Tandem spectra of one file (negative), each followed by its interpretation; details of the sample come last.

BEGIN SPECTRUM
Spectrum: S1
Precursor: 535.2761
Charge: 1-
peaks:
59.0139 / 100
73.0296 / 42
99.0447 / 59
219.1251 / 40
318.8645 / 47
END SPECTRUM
Ion formula probably C25H43O12-. Another ion of the same compound would help confirm this. Retention time: 15.2 min. Energy setting: 30.
Peak assignments: 99.0447 C5H7O2-; 73.0296 C3H5O2-; 59.0139 C2H3O2-

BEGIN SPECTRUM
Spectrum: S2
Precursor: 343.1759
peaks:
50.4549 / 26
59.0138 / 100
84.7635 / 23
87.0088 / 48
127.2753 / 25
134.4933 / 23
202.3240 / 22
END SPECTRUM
Composition C17H27O7-; not identified further. The spectrum may be mixed. Retention time: 15.2 min. Energy setting: 30.
Peak assignments: 87.0088 C3H3O3-; 59.0138 C2H3O2-

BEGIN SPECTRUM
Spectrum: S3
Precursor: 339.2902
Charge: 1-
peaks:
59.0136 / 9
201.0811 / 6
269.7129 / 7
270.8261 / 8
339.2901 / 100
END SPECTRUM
Ion formula probably C21H39O3-. The spectrum may be mixed. Retention time: 15.2 min. Energy setting: 30.

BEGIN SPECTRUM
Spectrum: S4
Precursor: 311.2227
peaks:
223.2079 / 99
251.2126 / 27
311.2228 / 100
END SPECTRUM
Composition C18H31O4-; not identified further. This scan alone may not settle the call. The spectrum may be mixed. Retention time: 15.2 min. Energy setting: 30.

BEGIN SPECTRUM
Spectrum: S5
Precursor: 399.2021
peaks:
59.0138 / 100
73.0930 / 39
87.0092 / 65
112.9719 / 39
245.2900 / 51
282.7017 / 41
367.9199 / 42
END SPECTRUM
Ion formula probably C20H31O8-. Much of the strong signal is not assigned to this ion. The spectrum may be mixed. Retention time: 15.2 min. Energy setting: 30.

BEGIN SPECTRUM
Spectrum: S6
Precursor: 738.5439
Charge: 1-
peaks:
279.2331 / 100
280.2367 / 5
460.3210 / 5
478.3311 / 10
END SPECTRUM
Ion formula probably C42H77NO7P-. Retention time: 15.2 min. Energy setting: 30.
Peak assignments: 478.3311 C24H49NO6P-; 460.3210 C24H47NO5P-; 279.2331 C18H31O2-

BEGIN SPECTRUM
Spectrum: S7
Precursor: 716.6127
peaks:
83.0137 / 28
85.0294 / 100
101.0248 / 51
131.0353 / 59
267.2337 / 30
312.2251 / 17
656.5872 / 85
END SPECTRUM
Ion C42H83O8-, likely [M+CH3COO]- of C40H80O6; structure open. What was isolated is the M+1 isotope of that ion. Retention time: 15.2 min. Energy setting: 30.

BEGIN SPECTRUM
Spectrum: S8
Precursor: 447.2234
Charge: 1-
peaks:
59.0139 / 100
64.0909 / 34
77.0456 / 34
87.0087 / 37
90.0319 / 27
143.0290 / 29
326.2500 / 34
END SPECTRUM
Ion formula probably C21H35O10-. Retention time: 15.2 min. Energy setting: 30.
Peak assignments: 87.0087 C3H3O3-; 59.0139 C2H3O2-

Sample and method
Organism: Caenorhabditis elegans
Instrument: Thermo Orbitrap ID-X Tribrid
Method: negative mode lipidomics, C18
Time: day 1 adult
Material: whole worms (day 1 adults)
Genotype: wild type
Medium: NGM plates with OP50, 51 mM NaCl
This injection: sample source: C.Elegans tissue
Project: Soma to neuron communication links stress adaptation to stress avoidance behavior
